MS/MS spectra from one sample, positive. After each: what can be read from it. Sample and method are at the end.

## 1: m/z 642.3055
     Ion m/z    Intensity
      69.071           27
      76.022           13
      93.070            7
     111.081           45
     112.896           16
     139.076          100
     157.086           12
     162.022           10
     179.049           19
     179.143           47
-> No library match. Candidate ion formulas, none certain: C30H48N3O10S+ 0.17. Low-mass fragments fit 157.086 C8H13O3+, 111.081 C7H11O+, 93.070 C7H9+, 69.071 C5H9+. Elutes at 589 s.

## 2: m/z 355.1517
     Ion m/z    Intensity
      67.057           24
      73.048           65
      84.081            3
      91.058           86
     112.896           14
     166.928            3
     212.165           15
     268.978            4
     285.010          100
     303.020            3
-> Reads as siloxane background ion. Elutes at 592 s.

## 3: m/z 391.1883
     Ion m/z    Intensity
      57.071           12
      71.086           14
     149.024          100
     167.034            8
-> Tentative composition C20H32KO5+. Another ion of the same compound would help confirm this. Elutes at 592 s.
Peak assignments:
- 57.071: C4H9+
- 71.086: C5H11+
- 149.024: C8H5O3+
- 167.034: C8H7O4+

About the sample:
Source given for the study: Bathymodiolus antarcticus|1684310
Mass spectrometer: Q Exactive
Preparation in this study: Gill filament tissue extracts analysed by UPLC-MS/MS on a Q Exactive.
Material: gill filament
Dataset: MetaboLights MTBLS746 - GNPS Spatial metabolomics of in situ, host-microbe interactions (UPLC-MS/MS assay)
